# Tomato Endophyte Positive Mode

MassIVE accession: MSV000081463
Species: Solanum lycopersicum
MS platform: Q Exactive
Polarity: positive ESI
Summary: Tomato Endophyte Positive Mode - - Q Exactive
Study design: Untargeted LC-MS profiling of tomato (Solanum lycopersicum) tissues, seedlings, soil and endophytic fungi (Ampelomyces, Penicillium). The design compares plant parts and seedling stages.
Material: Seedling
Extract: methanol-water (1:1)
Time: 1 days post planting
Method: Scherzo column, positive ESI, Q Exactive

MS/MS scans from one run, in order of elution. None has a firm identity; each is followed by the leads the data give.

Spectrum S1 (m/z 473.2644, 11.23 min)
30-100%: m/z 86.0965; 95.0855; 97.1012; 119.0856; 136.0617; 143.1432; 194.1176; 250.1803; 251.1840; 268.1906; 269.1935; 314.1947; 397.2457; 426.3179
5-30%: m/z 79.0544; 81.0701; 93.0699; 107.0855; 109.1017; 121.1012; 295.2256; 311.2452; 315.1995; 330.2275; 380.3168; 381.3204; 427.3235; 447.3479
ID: Low-mass fragments fit 143.1432 C9H19O+, 136.0617 C5H6N5+, 121.1012 C9H13+, 119.0856 C9H11+, 109.1017 C8H13+, 107.0855 C8H11+, 97.1012 C7H13+, 95.0855 C7H11+, 93.0699 C7H9+, 86.0965 C5H12N+, 81.0701 C6H9+, 79.0544 C6H7+. Commonly read as 136.0617 (protonated adenine), 86.0965 (leucine or isoleucine immonium), though other structures fit.

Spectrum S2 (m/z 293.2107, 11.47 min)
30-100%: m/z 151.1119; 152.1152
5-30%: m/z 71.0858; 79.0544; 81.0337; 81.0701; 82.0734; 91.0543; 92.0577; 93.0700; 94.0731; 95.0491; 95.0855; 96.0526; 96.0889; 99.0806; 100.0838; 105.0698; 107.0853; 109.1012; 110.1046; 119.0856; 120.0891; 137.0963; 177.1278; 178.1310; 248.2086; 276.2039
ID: Ion formula probably C18H29O3+. Estimated probability 0.68.
Assigned peaks: m/z 177.1278 C12H17O+ | m/z 151.1119 C10H15O+ | m/z 137.0963 C9H13O+ | m/z 119.0856 C9H11+ | m/z 109.1012 C8H13+ | m/z 107.0853 C8H11+ | m/z 105.0698 C8H9+ | m/z 99.0806 C6H11O+ | m/z 95.0855 C7H11+ | m/z 95.0491 C6H7O+ | m/z 93.0700 C7H9+ | m/z 91.0543 C7H7+ | m/z 81.0701 C6H9+ | m/z 81.0337 C5H5O+ | m/z 79.0544 C6H7+ | m/z 71.0858 C5H11+

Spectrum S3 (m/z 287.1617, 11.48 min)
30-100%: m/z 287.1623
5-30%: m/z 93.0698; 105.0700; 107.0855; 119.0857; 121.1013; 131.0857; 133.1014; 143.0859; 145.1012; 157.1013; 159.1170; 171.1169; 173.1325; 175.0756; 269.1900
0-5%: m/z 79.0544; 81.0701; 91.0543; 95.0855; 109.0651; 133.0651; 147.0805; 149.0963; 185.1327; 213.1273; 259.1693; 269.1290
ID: Low-mass fragments fit 173.1325 C13H17+, 159.1170 C12H15+, 149.0963 C10H13O+, 145.1012 C11H13+, 133.1014 C10H13+, 131.0857 C10H11+, 121.1013 C9H13+, 119.0857 C9H11+, 109.0651 C7H9O+, 107.0855 C8H11+, 105.0700 C8H9+, 95.0855 C7H11+, 93.0698 C7H9+, 91.0543 C7H7+, 81.0701 C6H9+, 79.0544 C6H7+. Commonly read as 91.0543 (benzyl or tropylium), though other structures fit.

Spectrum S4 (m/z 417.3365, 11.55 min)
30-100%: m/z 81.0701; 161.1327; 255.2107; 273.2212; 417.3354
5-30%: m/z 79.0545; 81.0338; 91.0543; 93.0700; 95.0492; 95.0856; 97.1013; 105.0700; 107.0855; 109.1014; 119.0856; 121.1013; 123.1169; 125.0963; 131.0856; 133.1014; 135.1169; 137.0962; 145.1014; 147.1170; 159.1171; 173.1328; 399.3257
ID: Likely Tigogenin, CC1CCC2(OC1)OC1CC3C4CCC5CC(O)CCC5(C)C4CCC3(C)C1C2C or a close isomer (C27H44O3, [M+H]+). Estimated probability 0.87.
Assigned peaks: m/z 417.3354 C27H45O3+ (precursor) | m/z 399.3257 C27H43O2+ (loss of H2O) | m/z 273.2212 C19H29O+ | m/z 255.2107 C19H27+ | m/z 173.1328 C13H17+ | m/z 161.1327 C12H17+ | m/z 159.1171 C12H15+ | m/z 147.1170 C11H15+ | m/z 145.1014 C11H13+ | m/z 137.0962 C9H13O+ | m/z 135.1169 C10H15+ | m/z 133.1014 C10H13+ | m/z 131.0856 C10H11+ | m/z 125.0963 C8H13O+ | m/z 123.1169 C9H15+ | m/z 121.1013 C9H13+ | m/z 119.0856 C9H11+ | m/z 109.1014 C8H13+ | m/z 107.0855 C8H11+ | m/z 105.0700 C8H9+ | m/z 97.1013 C7H13+ | m/z 95.0856 C7H11+ | m/z 95.0492 C6H7O+ | m/z 93.0700 C7H9+ | m/z 91.0543 C7H7+ | m/z 81.0701 C6H9+ | m/z 81.0338 C5H5O+ | m/z 79.0545 C6H7+
Chance of each structure for C27H44O3 [M+H]+: Tigogenin, CC1CCC2(OC1)OC1CC3C4CCC5CC(O)CCC5(C)C4CCC3(C)C1C2C 40% | CC1CCC2(OC1)OC1CC3C4CCC5CCC(O)CC5(C)C4CCC3(C)C1C2C 9% | Spirostan-23-ol, CC1COC2(OC3CC4C5CCC6CCCCC6(C)C5CCC4(C)C3C2C)C(O)C1 5% | CC1CCC2(OC1)OC1CC3C4CCC5CCCCC5(C)C4CC(O)C3(C)C1C2C 5% | not listed 41%

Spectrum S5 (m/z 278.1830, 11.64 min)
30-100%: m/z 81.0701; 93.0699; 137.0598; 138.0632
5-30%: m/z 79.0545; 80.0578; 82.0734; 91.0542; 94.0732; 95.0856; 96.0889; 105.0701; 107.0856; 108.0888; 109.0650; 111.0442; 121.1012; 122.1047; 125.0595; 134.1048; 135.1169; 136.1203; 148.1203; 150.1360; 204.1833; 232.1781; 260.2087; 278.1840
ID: Precursor loses CH2O2 to 232.1781, C2H2O3 to 204.1833. Low-mass fragments fit 135.1169 C10H15+, 121.1012 C9H13+, 111.0442 C6H7O2+, 109.0650 C7H9O+, 107.0856 C8H11+, 95.0856 C7H11+, 93.0699 C7H9+, 81.0701 C6H9+, 79.0545 C6H7+.

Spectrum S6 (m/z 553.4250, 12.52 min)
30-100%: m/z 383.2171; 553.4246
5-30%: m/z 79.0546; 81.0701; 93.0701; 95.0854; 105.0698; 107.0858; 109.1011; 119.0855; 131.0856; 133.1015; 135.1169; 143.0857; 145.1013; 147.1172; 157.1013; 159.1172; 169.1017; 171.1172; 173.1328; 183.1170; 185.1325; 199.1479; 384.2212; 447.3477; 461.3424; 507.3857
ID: Low-mass fragments fit 173.1328 C13H17+, 171.1172 C13H15+, 169.1017 C13H13+, 159.1172 C12H15+, 157.1013 C12H13+, 147.1172 C11H15+, 145.1013 C11H13+, 143.0857 C11H11+, 135.1169 C10H15+, 133.1015 C10H13+, 131.0856 C10H11+, 119.0855 C9H11+, 109.1011 C8H13+, 107.0858 C8H11+, 105.0698 C8H9+, 95.0854 C7H11+, 93.0701 C7H9+, 81.0701 C6H9+, 79.0546 C6H7+.

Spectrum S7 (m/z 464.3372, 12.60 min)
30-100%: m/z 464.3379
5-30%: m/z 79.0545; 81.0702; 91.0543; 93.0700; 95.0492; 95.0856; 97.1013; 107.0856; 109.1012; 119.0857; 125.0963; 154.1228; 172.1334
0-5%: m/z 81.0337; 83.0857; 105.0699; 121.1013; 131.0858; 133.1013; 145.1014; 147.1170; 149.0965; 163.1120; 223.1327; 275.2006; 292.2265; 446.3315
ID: Ion formula probably C27H46NO5+. Estimated probability 0.74.
Assigned peaks: m/z 464.3379 C27H46NO5+ (precursor) | m/z 292.2265 C18H30NO2+ | m/z 275.2006 C18H27O2+ | m/z 223.1327 C13H19O3+ | m/z 172.1334 C9H18NO2+ | m/z 163.1120 C11H15O+ | m/z 154.1228 C9H16NO+ | m/z 149.0965 C10H13O+ | m/z 147.1170 C11H15+ | m/z 145.1014 C11H13+ | m/z 133.1013 C10H13+ | m/z 131.0858 C10H11+ | m/z 125.0963 C8H13O+ | m/z 121.1013 C9H13+ | m/z 119.0857 C9H11+ | m/z 109.1012 C8H13+ | m/z 107.0856 C8H11+ | m/z 105.0699 C8H9+ | m/z 97.1013 C7H13+ | m/z 95.0856 C7H11+ | m/z 95.0492 C6H7O+ | m/z 93.0700 C7H9+ | m/z 91.0543 C7H7+ | m/z 83.0857 C6H11+ | m/z 81.0702 C6H9+ | m/z 81.0337 C5H5O+ | m/z 79.0545 C6H7+

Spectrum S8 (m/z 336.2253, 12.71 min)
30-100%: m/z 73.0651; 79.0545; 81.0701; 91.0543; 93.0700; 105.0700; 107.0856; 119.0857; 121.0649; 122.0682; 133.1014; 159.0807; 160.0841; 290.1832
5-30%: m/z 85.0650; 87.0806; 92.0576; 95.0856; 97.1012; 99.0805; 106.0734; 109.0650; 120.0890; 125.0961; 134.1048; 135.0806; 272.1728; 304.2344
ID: The ion is C20H31O4+. What was isolated is the M+1 isotope of that ion. Estimated probability 0.97.

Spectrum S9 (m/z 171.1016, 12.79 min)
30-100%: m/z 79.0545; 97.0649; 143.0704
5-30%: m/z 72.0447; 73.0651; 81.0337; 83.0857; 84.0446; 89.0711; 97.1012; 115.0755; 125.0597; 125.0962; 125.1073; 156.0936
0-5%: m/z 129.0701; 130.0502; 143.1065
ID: Likely formula C9H14O3 ([M+H]+, ion C9H15O3+). Estimated probability 0.82.
Assigned peaks: m/z 143.1065 C8H15O2+ (loss of CO) | m/z 143.0704 C7H11O3+ (loss of C2H4) | m/z 125.0962 C8H13O+ (loss of CH2O2) | m/z 125.0597 C7H9O2+ (loss of C2H6O) | m/z 115.0755 C6H11O2+ (loss of C3H4O) | m/z 97.1012 C7H13+ (loss of C2H2O3) | m/z 97.0649 C6H9O+ (loss of C3H6O2) | m/z 83.0857 C6H11+ (loss of C3H4O3) | m/z 81.0337 C5H5O+ (loss of C4H10O2) | m/z 79.0545 C6H7+ (loss of C3H8O3) | m/z 73.0651 C4H9O+ (loss of C5H6O2)

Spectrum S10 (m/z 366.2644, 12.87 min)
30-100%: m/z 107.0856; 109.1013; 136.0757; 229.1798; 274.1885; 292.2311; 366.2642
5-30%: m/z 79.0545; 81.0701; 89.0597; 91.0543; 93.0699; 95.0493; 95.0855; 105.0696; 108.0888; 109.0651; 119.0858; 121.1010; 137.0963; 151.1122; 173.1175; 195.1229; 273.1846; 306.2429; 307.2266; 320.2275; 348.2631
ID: Ion formula probably C21H36NO4+. Estimated probability 0.89.
Assigned peaks: m/z 366.2642 C21H36NO4+ (precursor) | m/z 307.2266 C19H31O3+ (loss of C2H5NO) | m/z 306.2429 C19H32NO2+ (loss of C2H4O2) | m/z 273.1846 C18H25O2+ (loss of C3H11NO2) | m/z 229.1798 C13H25O3+ | m/z 173.1175 C9H17O3+ | m/z 151.1122 C10H15O+ | m/z 137.0963 C9H13O+ | m/z 136.0757 C8H10NO+ | m/z 121.1010 C9H13+ | m/z 119.0858 C9H11+ | m/z 109.1013 C8H13+ | m/z 109.0651 C7H9O+ | m/z 107.0856 C8H11+ | m/z 105.0696 C8H9+ | m/z 95.0855 C7H11+ | m/z 95.0493 C6H7O+ | m/z 93.0699 C7H9+ | m/z 91.0543 C7H7+ | m/z 81.0701 C6H9+ | m/z 79.0545 C6H7+

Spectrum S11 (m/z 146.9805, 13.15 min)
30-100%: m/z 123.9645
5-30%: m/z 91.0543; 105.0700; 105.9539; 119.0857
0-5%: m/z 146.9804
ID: Not annotated.

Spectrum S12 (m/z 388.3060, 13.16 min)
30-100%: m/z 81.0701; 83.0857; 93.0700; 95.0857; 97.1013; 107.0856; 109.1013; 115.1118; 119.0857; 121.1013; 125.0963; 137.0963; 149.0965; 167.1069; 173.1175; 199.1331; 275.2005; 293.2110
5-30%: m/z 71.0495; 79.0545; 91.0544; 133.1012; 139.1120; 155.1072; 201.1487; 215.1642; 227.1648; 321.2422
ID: Likely formula C21H38O5 ([M+NH4]+, ion C21H42NO5+). Estimated probability 0.83.
Assigned peaks: m/z 321.2422 C20H33O3+ (loss of CH9NO2) | m/z 293.2110 C18H29O3+ (loss of C3H13NO2) | m/z 275.2005 C18H27O2+ | m/z 227.1648 C13H23O3+ | m/z 215.1642 C12H23O3+ | m/z 201.1487 C11H21O3+ | m/z 199.1331 C11H19O3+ | m/z 173.1175 C9H17O3+ | m/z 167.1069 C10H15O2+ | m/z 155.1072 C9H15O2+ | m/z 149.0965 C10H13O+ | m/z 139.1120 C9H15O+ | m/z 137.0963 C9H13O+ | m/z 133.1012 C10H13+ | m/z 125.0963 C8H13O+ | m/z 121.1013 C9H13+ | m/z 119.0857 C9H11+ | m/z 115.1118 C7H15O+ | m/z 109.1013 C8H13+ | m/z 107.0856 C8H11+ | m/z 97.1013 C7H13+ | m/z 95.0857 C7H11+ | m/z 93.0700 C7H9+ | m/z 91.0544 C7H7+ | m/z 83.0857 C6H11+ | m/z 81.0701 C6H9+ | m/z 79.0545 C6H7+ | m/z 71.0495 C4H7O+

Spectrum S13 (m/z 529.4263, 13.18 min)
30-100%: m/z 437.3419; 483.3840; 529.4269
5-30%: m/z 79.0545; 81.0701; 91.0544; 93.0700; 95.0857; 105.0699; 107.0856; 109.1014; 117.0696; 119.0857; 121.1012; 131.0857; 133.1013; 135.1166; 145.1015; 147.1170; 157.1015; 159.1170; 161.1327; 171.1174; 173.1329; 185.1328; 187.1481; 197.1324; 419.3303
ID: The ion is C34H57O4+. Estimated probability 0.92.
Assigned peaks: m/z 529.4269 C34H57O4+ (precursor) | m/z 483.3840 C32H51O3+ (loss of C2H6O) | m/z 197.1324 C15H17+ | m/z 187.1481 C14H19+ | m/z 185.1328 C14H17+ | m/z 173.1329 C13H17+ | m/z 171.1174 C13H15+ | m/z 161.1327 C12H17+ | m/z 159.1170 C12H15+ | m/z 157.1015 C12H13+ | m/z 147.1170 C11H15+ | m/z 145.1015 C11H13+ | m/z 135.1166 C10H15+ | m/z 133.1013 C10H13+ | m/z 131.0857 C10H11+ | m/z 121.1012 C9H13+ | m/z 119.0857 C9H11+ | m/z 117.0696 C9H9+ | m/z 109.1014 C8H13+ | m/z 107.0856 C8H11+ | m/z 105.0699 C8H9+ | m/z 95.0857 C7H11+ | m/z 93.0700 C7H9+ | m/z 91.0544 C7H7+ | m/z 81.0701 C6H9+ | m/z 79.0545 C6H7+

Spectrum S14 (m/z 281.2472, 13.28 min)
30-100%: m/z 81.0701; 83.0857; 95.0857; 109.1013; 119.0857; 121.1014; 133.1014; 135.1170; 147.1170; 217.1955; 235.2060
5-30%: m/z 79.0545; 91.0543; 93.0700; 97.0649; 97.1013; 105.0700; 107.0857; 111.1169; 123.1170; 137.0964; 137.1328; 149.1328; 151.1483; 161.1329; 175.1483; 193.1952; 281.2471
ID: Tentatively the lipid FA 16:2 ethyl ester (C18H32O2, [M+H]+). Estimated probability 0.57.
Assigned peaks: m/z 281.2471 C18H33O2+ (precursor) | m/z 235.2060 C16H27O+ (loss of C2H6O) | m/z 217.1955 C16H25+ (loss of C2H8O2) | m/z 193.1952 C14H25+ (loss of C4H8O2) | m/z 151.1483 C11H19+ | m/z 149.1328 C11H17+ | m/z 147.1170 C11H15+ | m/z 137.1328 C10H17+ | m/z 137.0964 C9H13O+ | m/z 135.1170 C10H15+ | m/z 133.1014 C10H13+ | m/z 123.1170 C9H15+ | m/z 121.1014 C9H13+ | m/z 119.0857 C9H11+ | m/z 111.1169 C8H15+ | m/z 109.1013 C8H13+ | m/z 107.0857 C8H11+ | m/z 105.0700 C8H9+ | m/z 97.1013 C7H13+ | m/z 97.0649 C6H9O+ | m/z 95.0857 C7H11+ | m/z 93.0700 C7H9+ | m/z 91.0543 C7H7+ | m/z 83.0857 C6H11+ | m/z 81.0701 C6H9+ | m/z 79.0545 C6H7+

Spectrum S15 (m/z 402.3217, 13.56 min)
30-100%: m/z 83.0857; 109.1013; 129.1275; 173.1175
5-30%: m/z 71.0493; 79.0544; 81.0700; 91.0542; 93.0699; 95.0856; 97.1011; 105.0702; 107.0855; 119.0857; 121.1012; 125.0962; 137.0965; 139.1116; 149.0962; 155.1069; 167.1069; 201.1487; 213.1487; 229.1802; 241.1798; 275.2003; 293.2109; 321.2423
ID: Likely formula C22H40O5 ([M+NH4]+, ion C22H44NO5+). Estimated probability 0.71.
Assigned peaks: m/z 321.2423 C20H33O3+ (loss of C2H11NO2) | m/z 241.1798 C14H25O3+ | m/z 229.1802 C13H25O3+ | m/z 213.1487 C12H21O3+ | m/z 201.1487 C11H21O3+ | m/z 173.1175 C9H17O3+ | m/z 167.1069 C10H15O2+ | m/z 155.1069 C9H15O2+ | m/z 149.0962 C10H13O+ | m/z 139.1116 C9H15O+ | m/z 137.0965 C9H13O+ | m/z 129.1275 C8H17O+ | m/z 125.0962 C8H13O+ | m/z 121.1012 C9H13+ | m/z 119.0857 C9H11+ | m/z 109.1013 C8H13+ | m/z 107.0855 C8H11+ | m/z 105.0702 C8H9+ | m/z 97.1011 C7H13+ | m/z 95.0856 C7H11+ | m/z 93.0699 C7H9+ | m/z 91.0542 C7H7+ | m/z 83.0857 C6H11+ | m/z 81.0700 C6H9+ | m/z 79.0544 C6H7+ | m/z 71.0493 C4H7O+

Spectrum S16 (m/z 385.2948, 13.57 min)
30-100%: m/z 81.0701; 83.0857; 95.0856; 97.1012; 109.1012; 125.0961; 129.1275; 293.2090; 385.2928
5-30%: m/z 79.0545; 91.0544; 93.0699; 105.0701; 107.0859; 119.0856; 121.1014; 126.0994; 133.1011; 137.0965; 139.1118; 151.1118; 163.1118; 173.1175; 195.1016; 275.2008; 292.1990; 321.2390; 339.2473
ID: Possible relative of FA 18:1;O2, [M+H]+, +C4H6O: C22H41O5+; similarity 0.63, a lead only. Tentative formulas, best first: C22H41O5+ 0.47. Low-mass fragments fit 173.1175 C9H17O3+, 163.1118 C11H15O+, 151.1118 C10H15O+, 139.1118 C9H15O+, 137.0965 C9H13O+, 133.1011 C10H13+, 129.1275 C8H17O+, 125.0961 C8H13O+, 121.1014 C9H13+, 119.0856 C9H11+, 109.1012 C8H13+, 107.0859 C8H11+, 105.0701 C8H9+, 97.1012 C7H13+, 95.0856 C7H11+, 93.0699 C7H9+, 91.0544 C7H7+, 83.0857 C6H11+, 81.0701 C6H9+, 79.0545 C6H7+. Commonly read as 91.0544 (benzyl or tropylium), though other structures fit.

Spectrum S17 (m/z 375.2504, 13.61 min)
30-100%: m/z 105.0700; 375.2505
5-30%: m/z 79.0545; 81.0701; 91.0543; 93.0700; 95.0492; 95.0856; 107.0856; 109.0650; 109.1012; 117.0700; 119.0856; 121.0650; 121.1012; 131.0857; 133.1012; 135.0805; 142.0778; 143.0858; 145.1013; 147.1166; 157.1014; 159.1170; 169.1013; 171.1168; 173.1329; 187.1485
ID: Likely formula C21H36O4 ([M+Na]+, ion C21H36NaO4+). Estimated probability 0.85.
Assigned peaks: m/z 375.2505 C21H36NaO4+ (precursor) | m/z 187.1485 C14H19+ | m/z 173.1329 C13H17+ | m/z 171.1168 C13H15+ | m/z 169.1013 C13H13+ | m/z 159.1170 C12H15+ | m/z 157.1014 C12H13+ | m/z 147.1166 C11H15+ | m/z 145.1013 C11H13+ | m/z 143.0858 C11H11+ | m/z 142.0778 C11H10+• | m/z 135.0805 C9H11O+ | m/z 133.1012 C10H13+ | m/z 131.0857 C10H11+ | m/z 121.1012 C9H13+ | m/z 121.0650 C8H9O+ | m/z 119.0856 C9H11+ | m/z 117.0700 C9H9+ | m/z 109.1012 C8H13+ | m/z 109.0650 C7H9O+ | m/z 107.0856 C8H11+ | m/z 105.0700 C8H9+ | m/z 95.0856 C7H11+ | m/z 95.0492 C6H7O+ | m/z 93.0700 C7H9+ | m/z 91.0543 C7H7+ | m/z 81.0701 C6H9+ | m/z 79.0545 C6H7+

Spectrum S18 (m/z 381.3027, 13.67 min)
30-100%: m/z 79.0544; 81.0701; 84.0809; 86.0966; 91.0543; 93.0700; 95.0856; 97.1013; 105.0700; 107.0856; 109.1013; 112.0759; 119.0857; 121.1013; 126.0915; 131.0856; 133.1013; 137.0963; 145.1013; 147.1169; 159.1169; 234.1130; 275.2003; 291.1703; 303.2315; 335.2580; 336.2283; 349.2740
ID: Low-mass fragments fit 159.1169 C12H15+, 147.1169 C11H15+, 145.1013 C11H13+, 137.0963 C9H13O+, 133.1013 C10H13+, 131.0856 C10H11+, 126.0915 C7H12NO+, 121.1013 C9H13+, 119.0857 C9H11+, 112.0759 C6H10NO+, 109.1013 C8H13+, 107.0856 C8H11+, 105.0700 C8H9+, 97.1013 C7H13+, 95.0856 C7H11+, 93.0700 C7H9+, 91.0543 C7H7+, 86.0966 C5H12N+, 84.0809 C5H10N+, 81.0701 C6H9+, 79.0544 C6H7+. Commonly read as 91.0543 (benzyl or tropylium), 86.0966 (leucine or isoleucine immonium), 84.0809 (lysine or pipecolate immonium), though other structures fit.

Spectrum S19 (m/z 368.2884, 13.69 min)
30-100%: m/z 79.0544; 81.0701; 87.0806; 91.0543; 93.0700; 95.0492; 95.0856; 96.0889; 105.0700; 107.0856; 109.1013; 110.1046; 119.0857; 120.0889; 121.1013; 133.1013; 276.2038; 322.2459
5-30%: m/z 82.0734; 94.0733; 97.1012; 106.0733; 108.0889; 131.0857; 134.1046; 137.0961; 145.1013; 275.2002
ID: Precursor loses C2H6O to 322.2459. Low-mass fragments fit 145.1013 C11H13+, 137.0961 C9H13O+, 133.1013 C10H13+, 131.0857 C10H11+, 121.1013 C9H13+, 119.0857 C9H11+, 109.1013 C8H13+, 107.0856 C8H11+, 105.0700 C8H9+, 97.1012 C7H13+, 95.0856 C7H11+, 95.0492 C6H7O+, 93.0700 C7H9+, 91.0543 C7H7+, 87.0806 C5H11O+, 81.0701 C6H9+, 79.0544 C6H7+. Commonly read as 91.0543 (benzyl or tropylium), though other structures fit.
